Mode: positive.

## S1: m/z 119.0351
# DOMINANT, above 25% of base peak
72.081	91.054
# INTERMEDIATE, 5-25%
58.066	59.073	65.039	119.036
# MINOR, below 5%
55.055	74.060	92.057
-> Composition C5H3N4+; not identified further. This ion alone may not settle the call. RT = 21 s

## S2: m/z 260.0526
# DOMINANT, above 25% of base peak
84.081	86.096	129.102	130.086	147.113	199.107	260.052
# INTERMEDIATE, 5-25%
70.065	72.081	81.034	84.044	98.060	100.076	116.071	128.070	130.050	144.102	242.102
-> Tentative composition C8H15KNO6+. This ion alone may not settle the call. RT = 17 s.
Assigned peaks: 260.052: C8H15KNO6+ precursor; 130.086: C6H12NO2+; 130.050: C5H8NO3+; 128.070: C6H10NO2+; 116.071: C5H10NO2+; 100.076: C5H10NO+; 98.060: C5H8NO+; 86.096: C5H12N+; 84.081: C5H10N+; 84.044: C4H6NO+; 81.034: C5H5O+; 72.081: C4H10N+; 70.065: C4H8N+

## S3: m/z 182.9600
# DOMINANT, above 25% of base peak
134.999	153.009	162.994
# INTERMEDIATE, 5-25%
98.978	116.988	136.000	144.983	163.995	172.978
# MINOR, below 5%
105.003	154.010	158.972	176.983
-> Likely calcium adduct ion: CaC6H2NO2Na+. RT = 14 s

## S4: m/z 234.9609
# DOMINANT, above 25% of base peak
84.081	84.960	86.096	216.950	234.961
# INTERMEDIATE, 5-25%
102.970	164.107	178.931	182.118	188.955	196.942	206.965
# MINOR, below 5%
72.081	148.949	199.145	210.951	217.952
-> Reads as inorganic or metal-containing ion. A better scan would help confirm this. RT = 13 s

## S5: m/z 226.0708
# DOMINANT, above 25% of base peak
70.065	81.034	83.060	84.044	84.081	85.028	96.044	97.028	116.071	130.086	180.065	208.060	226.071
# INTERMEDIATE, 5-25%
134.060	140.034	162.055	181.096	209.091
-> Composition C10H12NO5+; not identified further. Likely class: Carboxylic acids and derivatives. RT = 19 s.
Assigned peaks: 226.071: C10H12NO5+ precursor; 208.060: C10H10NO4+ loss of H2O; 180.065: C9H10NO3+ loss of CH2O2; 162.055: C9H8NO2+ loss of CH2O2 + H2O; 140.034: C6H6NO3+ loss of C4H6O2; 134.060: C8H8NO+ loss of C2H4O4; 97.028: C5H5O2+; 96.044: C5H6NO+; 85.028: C4H5O2+; 84.044: C4H6NO+; 81.034: C5H5O+; 70.065: C4H8N+

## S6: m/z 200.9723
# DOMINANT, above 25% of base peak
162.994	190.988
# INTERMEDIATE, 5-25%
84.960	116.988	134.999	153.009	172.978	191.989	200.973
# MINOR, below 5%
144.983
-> Likely calcium adduct ion: CaC8H3NO3+. RT = 13 s

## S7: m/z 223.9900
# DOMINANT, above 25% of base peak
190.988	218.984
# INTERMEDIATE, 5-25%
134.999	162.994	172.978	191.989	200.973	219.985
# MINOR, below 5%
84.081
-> Reads as metal adduct ion. RT = 14 s

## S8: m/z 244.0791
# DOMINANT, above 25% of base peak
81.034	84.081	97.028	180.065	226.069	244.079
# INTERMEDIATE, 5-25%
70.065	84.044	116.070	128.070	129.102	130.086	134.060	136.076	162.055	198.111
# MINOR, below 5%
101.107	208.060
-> Likely formula C8H15NO6 ([M+Na]+, ion C8H15NNaO6+). RT = 17 s.
Possible structures for C8H15NO6 [M+Na]+ (probability): N-acetylglucosamine, CC(=O)NC1C(O)OC(CO)C(O)C1O: 0.28; N-Acetyl-D-Mannosamine, CC(=O)NC(C=O)C(O)C(O)C(O)CO: 0.07; not listed: 0.65
Assigned peaks: 244.079: C8H15NNaO6+ precursor; 226.069: C8H13NNaO5+ loss of H2O; 134.060: C8H8NO+; 130.086: C6H12NO2+; 128.070: C6H10NO2+; 116.070: C5H10NO2+; 97.028: C5H5O2+; 84.081: C5H10N+; 84.044: C4H6NO+; 81.034: C5H5O+; 70.065: C4H8N+

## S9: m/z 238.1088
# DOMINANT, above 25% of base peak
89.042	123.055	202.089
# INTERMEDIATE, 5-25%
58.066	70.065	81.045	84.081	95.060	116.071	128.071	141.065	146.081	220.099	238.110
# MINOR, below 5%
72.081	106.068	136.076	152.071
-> Precursor loses H2O to 220.099. Small ions: 146.081 C6H12NO3+, 128.071 C6H10NO2+, 116.071 C5H10NO2+, 95.060 C5H7N2+, 84.081 C5H10N+, 81.045 C4H5N2+, 70.065 C4H8N+, 58.066 C3H8N+. RT = 24 s

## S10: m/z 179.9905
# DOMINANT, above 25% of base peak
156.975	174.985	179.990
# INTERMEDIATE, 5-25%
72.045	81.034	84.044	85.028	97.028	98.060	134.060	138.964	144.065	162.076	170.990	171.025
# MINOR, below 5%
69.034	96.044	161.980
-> Unknown. RT = 15 s

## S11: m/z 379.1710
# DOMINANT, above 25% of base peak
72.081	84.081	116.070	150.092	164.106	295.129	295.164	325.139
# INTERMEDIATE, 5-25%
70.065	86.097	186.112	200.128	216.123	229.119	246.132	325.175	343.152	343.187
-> Tentative composition C15H27N2O9+. RT = 25 s.
Assigned peaks: 325.139: C15H21N2O6+ loss of 3 H2O; 295.129: C14H19N2O5+ loss of CH8O4; 229.119: C10H17N2O4+; 216.123: C10H18NO4+; 200.128: C10H18NO3+; 186.112: C9H16NO3+; 164.106: C10H14NO+; 150.092: C9H12NO+; 116.070: C5H10NO2+; 86.097: C5H12N+; 84.081: C5H10N+; 72.081: C4H10N+; 70.065: C4H8N+

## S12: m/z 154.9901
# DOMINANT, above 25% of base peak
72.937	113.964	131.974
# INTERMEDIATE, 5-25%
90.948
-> Reads as inorganic or metal-containing ion. RT = 11 s

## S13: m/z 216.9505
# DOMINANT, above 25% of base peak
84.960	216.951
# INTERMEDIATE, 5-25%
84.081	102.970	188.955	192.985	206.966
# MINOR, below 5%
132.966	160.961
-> Reads as inorganic or metal-containing ion. RT = 13 s

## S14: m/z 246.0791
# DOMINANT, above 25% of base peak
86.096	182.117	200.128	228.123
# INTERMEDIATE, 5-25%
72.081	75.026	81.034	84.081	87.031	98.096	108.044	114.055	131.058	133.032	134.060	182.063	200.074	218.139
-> Precursor loses CH2O2 to 200.074. Small ions: 114.055 C5H8NO2+, 108.044 C6H6NO+, 98.096 C6H12N+, 86.096 C5H12N+, 84.081 C5H10N+, 81.034 C5H5O+, 72.081 C4H10N+. RT = 21 s

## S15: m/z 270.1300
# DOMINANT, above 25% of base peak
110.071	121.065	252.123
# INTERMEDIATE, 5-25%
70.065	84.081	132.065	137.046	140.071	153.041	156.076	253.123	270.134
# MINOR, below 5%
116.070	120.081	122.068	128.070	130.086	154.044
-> Tentative composition C11H21NNaO5+. This ion alone may not settle the call. RT = 25 s.
Assigned peaks: 270.134: C11H21NNaO5+ precursor; 140.071: C7H10NO2+; 132.065: C5H10NO3+; 130.086: C6H12NO2+; 121.065: C8H9O+; 84.081: C5H10N+; 70.065: C4H8N+

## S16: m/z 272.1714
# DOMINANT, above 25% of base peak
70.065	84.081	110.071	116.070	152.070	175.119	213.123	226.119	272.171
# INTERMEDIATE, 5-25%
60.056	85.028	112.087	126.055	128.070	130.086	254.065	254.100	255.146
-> [M+H]+ of C11H21N5O3; a weak lead is Prolylarginine, N=C(N)NCCCC(NC(=O)C1CCCN1)C(=O)O or something close to it. Likely class: Carboxylic acids and derivatives. RT = 19 s.
Possible structures for C11H21N5O3 [M+H]+ (probability): NC(N)=NCCCC(N)C(=O)N1CCCC1C(=O)O: 0.10; Prolylarginine, N=C(N)NCCCC(NC(=O)C1CCCN1)C(=O)O: 0.04; not listed: 0.86
Assigned peaks: 272.171: C11H22N5O3+ precursor; 255.146: C11H19N4O3+ loss of NH3; 226.119: C10H16N3O3+ loss of CH6N2; 213.123: C10H17N2O3+ loss of CH5N3; 175.119: C6H15N4O2+ loss of C5H7NO; 152.070: C8H10NO2+; 130.086: C6H12NO2+; 128.070: C6H10NO2+; 126.055: C6H8NO2+; 116.070: C5H10NO2+; 112.087: C5H10N3+; 110.071: C5H8N3+; 85.028: C4H5O2+; 84.081: C5H10N+; 70.065: C4H8N+

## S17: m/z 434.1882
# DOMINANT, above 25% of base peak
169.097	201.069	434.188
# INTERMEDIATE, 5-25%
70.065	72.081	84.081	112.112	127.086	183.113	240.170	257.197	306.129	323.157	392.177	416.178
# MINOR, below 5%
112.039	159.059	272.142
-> Likely formula C17H31N5O4S2 ([M+H]+, ion C17H32N5O4S2+). Likely class: Carboxylic acids and derivatives. RT = 23 s.
Assigned peaks: 434.188: C17H32N5O4S2+ precursor; 416.178: C17H30N5O3S2+ loss of H2O; 392.177: C15H30N5O3S2+ loss of C2H2O; 323.157: C12H27N4O2S2+; 306.129: C12H24N3O2S2+; 272.142: C12H22N3O2S+; 257.197: C12H25N4O2+; 240.170: C12H22N3O2+; 183.113: C9H15N2O2+; 169.097: C8H13N2O2+; 159.059: C6H11N2OS+; 127.086: C6H11N2O+; 112.112: C7H14N+; 112.039: C5H6NO2+; 84.081: C5H10N+; 72.081: C4H10N+; 70.065: C4H8N+

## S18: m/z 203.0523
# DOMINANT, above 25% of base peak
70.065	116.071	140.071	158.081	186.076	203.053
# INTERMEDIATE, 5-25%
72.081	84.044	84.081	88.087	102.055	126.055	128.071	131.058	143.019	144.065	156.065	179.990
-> Small ions: 126.055 C6H8NO2+, 84.044 C4H6NO+. RT = 15 s

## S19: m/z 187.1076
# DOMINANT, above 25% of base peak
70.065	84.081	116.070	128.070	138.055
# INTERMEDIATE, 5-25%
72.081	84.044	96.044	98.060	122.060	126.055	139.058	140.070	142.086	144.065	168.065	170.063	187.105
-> Composition C8H15N2O3+; not identified further. A better scan would help confirm this. RT = 20 s.
Possible structures for C8H14N2O3 [M+H]+ (probability): Alanyl-proline, CC(N)C(=O)N1CCCC1C(=O)O: 0.30; not listed: 0.70
Assigned peaks: 187.105: C8H15N2O3+ precursor; 144.065: C6H10NO3+ loss of C2H5N; 142.086: C7H12NO2+ loss of CH3NO; 140.070: C7H10NO2+ loss of CH5NO; 138.055: C7H8NO2+ loss of CH7NO; 128.070: C6H10NO2+ loss of C2H5NO; 126.055: C6H8NO2+ loss of C2H7NO; 122.060: C7H8NO+ loss of CH7NO2; 116.070: C5H10NO2+ loss of C3H5NO; 98.060: C5H8NO+ loss of C3H7NO2; 96.044: C5H6NO+ loss of C3H9NO2; 84.081: C5H10N+; 84.044: C4H6NO+; 72.081: C4H10N+; 70.065: C4H8N+

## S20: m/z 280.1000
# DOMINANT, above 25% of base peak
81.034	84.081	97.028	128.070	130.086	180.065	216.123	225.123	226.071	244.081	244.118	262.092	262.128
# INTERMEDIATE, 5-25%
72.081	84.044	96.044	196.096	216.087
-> Small ions: 130.086 C6H12NO2+, 128.070 C6H10NO2+, 97.028 C5H5O2+, 96.044 C5H6NO+, 84.081 C5H10N+, 84.044 C4H6NO+, 81.034 C5H5O+, 72.081 C4H10N+. RT = 20 s

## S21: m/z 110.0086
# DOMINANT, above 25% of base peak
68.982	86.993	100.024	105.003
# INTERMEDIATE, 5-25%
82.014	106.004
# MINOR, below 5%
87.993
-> Likely magnesium adduct ion: MgC3H4NO2+. RT = 13 s

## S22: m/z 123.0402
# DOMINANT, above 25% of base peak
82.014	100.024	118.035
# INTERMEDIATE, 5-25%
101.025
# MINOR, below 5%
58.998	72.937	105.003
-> Likely magnesium adduct ion: MgC4H7N2O+. RT = 13 s

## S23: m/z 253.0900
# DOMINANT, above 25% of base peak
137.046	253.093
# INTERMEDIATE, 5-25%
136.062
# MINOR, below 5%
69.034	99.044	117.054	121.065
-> Likely formula C10H12N4O4 ([M+H]+, ion C10H13N4O4+). RT = 22 s.
Possible structures for C10H12N4O4 [M+H]+ (probability): Deoxyinosine, O=c1[nH]cnc2c1ncn2C1CC(O)C(CO)O1: 0.20; O=c1[nH]cnc2c1ncn2C1OC(CO)CC1O: 0.03; not listed: 0.77
Assigned peaks: 253.093: C10H13N4O4+ precursor; 137.046: C5H5N4O+

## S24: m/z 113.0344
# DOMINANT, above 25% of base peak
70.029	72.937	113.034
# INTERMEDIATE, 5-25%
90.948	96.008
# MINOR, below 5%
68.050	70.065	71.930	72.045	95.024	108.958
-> [M+H]+ of C4H4N2O2, probably Uracil, O=c1cc[nH]c(=O)[nH]1. RT = 24 s

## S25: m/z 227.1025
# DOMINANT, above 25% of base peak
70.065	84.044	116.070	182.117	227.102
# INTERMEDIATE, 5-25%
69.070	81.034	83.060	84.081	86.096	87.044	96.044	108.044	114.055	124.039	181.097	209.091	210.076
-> Likely formula C10H14N2O4 ([M+H]+, ion C10H15N2O4+). Likely class: Carboxylic acids and derivatives. RT = 21 s.
Assigned peaks: 227.102: C10H15N2O4+ precursor; 210.076: C10H12NO4+ loss of NH3; 209.091: C10H13N2O3+ loss of H2O; 181.097: C9H13N2O2+ loss of CH2O2; 124.039: C6H6NO2+; 116.070: C5H10NO2+; 114.055: C5H8NO2+; 108.044: C6H6NO+; 96.044: C5H6NO+; 87.044: C4H7O2+; 86.096: C5H12N+; 84.081: C5H10N+; 84.044: C4H6NO+; 83.060: C4H7N2+; 81.034: C5H5O+; 70.065: C4H8N+; 69.070: C5H9+

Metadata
Organism: Mus musculus
MS platform: Q Exactive
Study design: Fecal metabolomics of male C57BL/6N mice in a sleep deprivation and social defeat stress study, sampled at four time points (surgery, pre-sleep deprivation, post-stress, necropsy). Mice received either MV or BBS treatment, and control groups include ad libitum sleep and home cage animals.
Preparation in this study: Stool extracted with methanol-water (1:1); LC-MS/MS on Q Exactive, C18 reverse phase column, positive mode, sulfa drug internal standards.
Strain: C57BL/6N
Latitude and longitude as deposited: 42.06 N, 87.67 W
Extract: methanol-water (1:1)
Material: stool
Time: post stress
Sleep: sleep deprivation
Treatment: MV
Method: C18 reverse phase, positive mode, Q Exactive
Dataset: ONR Primary - Stool
MassIVE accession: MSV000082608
